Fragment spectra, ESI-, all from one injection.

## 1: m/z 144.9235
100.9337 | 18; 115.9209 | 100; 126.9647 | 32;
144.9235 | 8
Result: Likely inorganic or metal-containing ion.

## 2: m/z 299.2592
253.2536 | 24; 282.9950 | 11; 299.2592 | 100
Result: The ion is C18H35O3-. Class: Fatty Acyls. This scan alone may not settle the call.
Peaks:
  253.2536 C17H33O-
  299.2592 C18H35O3- (precursor)

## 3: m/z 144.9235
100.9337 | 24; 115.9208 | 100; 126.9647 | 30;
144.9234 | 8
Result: Likely inorganic or metal-containing ion.

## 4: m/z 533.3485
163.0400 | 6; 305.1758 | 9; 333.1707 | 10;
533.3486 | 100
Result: Likely formula C31H50O7 ([M-H]-, ion C31H49O7-).
Peaks:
  163.0400 C9H7O3-
  305.1758 C18H25O4-
  333.1707 C19H25O5-
  533.3486 C31H49O7- (precursor)

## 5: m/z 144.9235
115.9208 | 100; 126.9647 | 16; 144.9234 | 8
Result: Likely inorganic or metal-containing ion.

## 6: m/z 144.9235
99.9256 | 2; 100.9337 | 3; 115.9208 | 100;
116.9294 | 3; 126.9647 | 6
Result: Likely inorganic or metal-containing ion.

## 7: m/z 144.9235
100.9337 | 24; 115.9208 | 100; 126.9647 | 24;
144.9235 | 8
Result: Likely inorganic or metal-containing ion.

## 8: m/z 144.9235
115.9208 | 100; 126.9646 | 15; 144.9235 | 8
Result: Likely inorganic or metal-containing ion.

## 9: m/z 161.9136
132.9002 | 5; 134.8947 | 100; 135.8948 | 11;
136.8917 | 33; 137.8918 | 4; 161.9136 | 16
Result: Likely inorganic or metal-containing ion.

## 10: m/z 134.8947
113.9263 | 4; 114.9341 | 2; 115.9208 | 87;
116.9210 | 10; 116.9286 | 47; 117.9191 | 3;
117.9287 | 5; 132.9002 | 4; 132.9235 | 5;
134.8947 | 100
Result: Likely inorganic or metal-containing ion.

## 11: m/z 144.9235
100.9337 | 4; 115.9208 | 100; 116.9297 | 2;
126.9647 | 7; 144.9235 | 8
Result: Likely inorganic or metal-containing ion.

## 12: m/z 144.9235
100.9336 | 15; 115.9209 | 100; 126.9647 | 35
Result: Likely inorganic or metal-containing ion.

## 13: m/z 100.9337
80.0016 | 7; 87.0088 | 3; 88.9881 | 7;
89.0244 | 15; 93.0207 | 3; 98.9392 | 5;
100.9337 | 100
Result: Formula: undetermined. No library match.

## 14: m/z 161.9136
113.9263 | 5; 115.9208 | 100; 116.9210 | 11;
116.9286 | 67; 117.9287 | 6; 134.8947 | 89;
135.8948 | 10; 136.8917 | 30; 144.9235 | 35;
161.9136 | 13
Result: Likely inorganic or metal-containing ion.

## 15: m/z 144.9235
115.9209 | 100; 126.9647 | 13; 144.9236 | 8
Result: Likely inorganic or metal-containing ion.

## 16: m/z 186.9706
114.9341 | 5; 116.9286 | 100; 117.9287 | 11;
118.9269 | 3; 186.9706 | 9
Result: Likely inorganic or metal-containing ion.

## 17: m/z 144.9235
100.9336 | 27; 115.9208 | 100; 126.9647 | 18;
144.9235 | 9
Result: Likely inorganic or metal-containing ion.

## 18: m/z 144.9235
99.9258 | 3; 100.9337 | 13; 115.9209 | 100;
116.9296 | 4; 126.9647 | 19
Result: Reads as iron adduct ion (FeC2HO4-).

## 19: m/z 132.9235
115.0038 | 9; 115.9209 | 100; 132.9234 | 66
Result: Likely inorganic or metal-containing ion. This scan alone may not settle the call.

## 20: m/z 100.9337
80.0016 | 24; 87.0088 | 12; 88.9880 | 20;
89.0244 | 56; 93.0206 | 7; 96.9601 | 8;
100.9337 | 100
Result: Formula: undetermined. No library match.

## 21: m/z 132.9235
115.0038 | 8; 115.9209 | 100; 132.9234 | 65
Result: Likely inorganic or metal-containing ion. This scan alone may not settle the call.

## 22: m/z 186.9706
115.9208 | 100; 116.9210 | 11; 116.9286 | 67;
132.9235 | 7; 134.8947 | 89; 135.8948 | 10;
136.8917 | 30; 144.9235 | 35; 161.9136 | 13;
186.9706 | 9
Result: Likely inorganic or metal-containing ion.

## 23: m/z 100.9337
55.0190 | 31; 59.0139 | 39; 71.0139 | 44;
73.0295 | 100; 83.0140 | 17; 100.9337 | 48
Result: Formula: undetermined. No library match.

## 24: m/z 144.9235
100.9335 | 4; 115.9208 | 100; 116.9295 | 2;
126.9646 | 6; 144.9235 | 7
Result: Likely inorganic or metal-containing ion.

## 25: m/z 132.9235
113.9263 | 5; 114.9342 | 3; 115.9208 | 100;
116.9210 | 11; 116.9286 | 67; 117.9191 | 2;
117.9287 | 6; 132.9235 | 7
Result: Likely inorganic or metal-containing ion.

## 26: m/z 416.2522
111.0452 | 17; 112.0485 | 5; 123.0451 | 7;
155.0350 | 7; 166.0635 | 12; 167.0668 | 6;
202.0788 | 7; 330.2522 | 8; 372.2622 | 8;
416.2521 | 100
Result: Likely formula C25H36O5 ([M-H]-, ion C25H35O5-). The selected precursor is its M+1 isotope peak.

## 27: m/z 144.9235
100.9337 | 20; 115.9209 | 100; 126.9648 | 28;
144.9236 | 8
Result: Likely inorganic or metal-containing ion.

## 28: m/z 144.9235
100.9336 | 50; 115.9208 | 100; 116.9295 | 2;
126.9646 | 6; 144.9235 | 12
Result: Likely inorganic or metal-containing ion.

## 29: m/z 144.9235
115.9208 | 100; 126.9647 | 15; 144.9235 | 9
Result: Likely inorganic or metal-containing ion.

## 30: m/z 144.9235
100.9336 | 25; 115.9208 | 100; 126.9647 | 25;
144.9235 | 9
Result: Likely inorganic or metal-containing ion.

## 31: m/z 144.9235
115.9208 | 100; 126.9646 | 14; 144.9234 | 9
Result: Likely inorganic or metal-containing ion.

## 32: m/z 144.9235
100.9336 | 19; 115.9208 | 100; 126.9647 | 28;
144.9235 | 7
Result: Likely inorganic or metal-containing ion.

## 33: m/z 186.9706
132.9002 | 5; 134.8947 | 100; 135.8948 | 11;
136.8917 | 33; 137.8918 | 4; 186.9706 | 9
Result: Likely inorganic or metal-containing ion.

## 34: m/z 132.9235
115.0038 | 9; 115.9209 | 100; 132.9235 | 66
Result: Likely inorganic or metal-containing ion. This scan alone may not settle the call.
